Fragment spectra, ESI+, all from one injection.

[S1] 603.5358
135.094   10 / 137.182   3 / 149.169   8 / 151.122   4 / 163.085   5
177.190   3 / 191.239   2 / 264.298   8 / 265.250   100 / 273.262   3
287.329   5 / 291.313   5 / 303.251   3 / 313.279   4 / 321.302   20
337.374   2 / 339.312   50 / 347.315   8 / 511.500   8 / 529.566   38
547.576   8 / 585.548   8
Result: Ion formula probably C39H71O4+. RT 23.7 min.

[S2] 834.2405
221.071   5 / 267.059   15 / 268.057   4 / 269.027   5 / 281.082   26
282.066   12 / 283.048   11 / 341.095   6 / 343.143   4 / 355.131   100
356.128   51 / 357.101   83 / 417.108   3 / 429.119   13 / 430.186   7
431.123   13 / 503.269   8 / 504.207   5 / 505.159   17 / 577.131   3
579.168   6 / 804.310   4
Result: Likely siloxane background ion. A better scan would help confirm this. RT 23.8 min.

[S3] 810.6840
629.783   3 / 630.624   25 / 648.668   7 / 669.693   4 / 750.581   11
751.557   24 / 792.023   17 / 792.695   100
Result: Ion formula probably C48H92NO8+. Much of the strong signal is not assigned to this ion. RT 23.8 min.

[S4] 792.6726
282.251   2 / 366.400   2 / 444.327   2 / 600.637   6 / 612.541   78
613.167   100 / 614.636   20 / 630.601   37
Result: Ion formula probably C48H90NO7+. A better scan would help confirm this. Much of the strong signal is not assigned to this ion. RT 23.8 min.

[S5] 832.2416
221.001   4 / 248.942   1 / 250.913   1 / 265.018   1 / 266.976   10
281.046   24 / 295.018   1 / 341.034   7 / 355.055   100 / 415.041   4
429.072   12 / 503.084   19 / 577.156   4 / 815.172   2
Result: Likely siloxane background ion. A better scan would help confirm this. RT 23.9 min.

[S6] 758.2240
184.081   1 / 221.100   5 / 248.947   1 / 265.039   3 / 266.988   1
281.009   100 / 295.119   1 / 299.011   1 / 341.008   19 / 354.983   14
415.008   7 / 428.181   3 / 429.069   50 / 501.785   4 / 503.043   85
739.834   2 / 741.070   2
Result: Likely siloxane background ion. A better scan would help confirm this. RT 24.0 min.

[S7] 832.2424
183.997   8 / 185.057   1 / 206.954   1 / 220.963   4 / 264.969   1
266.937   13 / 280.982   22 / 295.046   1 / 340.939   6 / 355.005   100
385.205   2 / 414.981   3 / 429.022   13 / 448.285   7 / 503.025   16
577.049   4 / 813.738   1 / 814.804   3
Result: Likely siloxane background ion. A better scan would help confirm this. RT 24.0 min.

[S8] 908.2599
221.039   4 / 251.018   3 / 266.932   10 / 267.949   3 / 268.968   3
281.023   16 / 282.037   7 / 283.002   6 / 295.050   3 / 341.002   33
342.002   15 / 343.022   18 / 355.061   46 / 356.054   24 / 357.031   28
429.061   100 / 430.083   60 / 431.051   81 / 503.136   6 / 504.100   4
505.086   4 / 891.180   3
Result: Likely siloxane background ion. A better scan would help confirm this. RT 24.4 min.

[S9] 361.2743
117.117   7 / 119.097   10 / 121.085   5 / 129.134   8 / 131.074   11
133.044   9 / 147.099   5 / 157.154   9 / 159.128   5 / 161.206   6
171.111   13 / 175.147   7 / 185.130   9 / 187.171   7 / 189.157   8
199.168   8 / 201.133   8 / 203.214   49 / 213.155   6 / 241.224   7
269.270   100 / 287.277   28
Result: Ion formula probably C23H37O3+. Much of the strong signal is not assigned to this ion. RT 24.4 min.

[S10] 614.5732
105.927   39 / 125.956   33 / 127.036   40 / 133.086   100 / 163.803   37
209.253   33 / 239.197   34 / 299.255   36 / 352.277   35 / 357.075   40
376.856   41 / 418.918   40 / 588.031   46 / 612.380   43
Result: Ion formula probably C37H76NO5+. RT 24.5 min.

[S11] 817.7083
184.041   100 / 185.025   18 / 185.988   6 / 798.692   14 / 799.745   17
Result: Ion formula probably C47H96N2O6P+. What was isolated is the M+2 isotope of that ion. RT 24.5 min.

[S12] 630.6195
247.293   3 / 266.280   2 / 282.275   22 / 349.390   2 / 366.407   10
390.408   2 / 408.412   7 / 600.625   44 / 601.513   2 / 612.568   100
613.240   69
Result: The ion is C42H80NO2+. A better scan would help confirm this. Much of the strong signal is not assigned to this ion. RT 24.7 min.

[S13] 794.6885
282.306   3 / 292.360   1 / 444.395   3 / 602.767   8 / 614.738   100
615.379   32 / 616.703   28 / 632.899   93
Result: The ion is C48H92NO7+. A better scan would help confirm this. Much of the strong signal is not assigned to this ion. RT 24.7 min.

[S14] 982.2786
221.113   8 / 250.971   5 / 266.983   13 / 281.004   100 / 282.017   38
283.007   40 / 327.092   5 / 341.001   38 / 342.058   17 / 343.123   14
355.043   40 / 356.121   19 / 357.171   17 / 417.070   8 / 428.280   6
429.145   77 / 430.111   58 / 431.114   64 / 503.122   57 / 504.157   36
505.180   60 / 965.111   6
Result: Likely siloxane background ion. A better scan would help confirm this. RT 24.9 min.

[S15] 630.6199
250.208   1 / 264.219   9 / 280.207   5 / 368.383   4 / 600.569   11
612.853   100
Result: The ion is C42H80NO2+. A better scan would help confirm this. Much of the strong signal is not assigned to this ion. RT 24.9 min.

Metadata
Organism or sample type: Homo sapiens
MS platform: LTQ Orbitrap Velos
Sample: strain: HEK293T-ACE2; material: cells; treatment: SARS-CoV-2 infection (USA-WA1/2020)
Title: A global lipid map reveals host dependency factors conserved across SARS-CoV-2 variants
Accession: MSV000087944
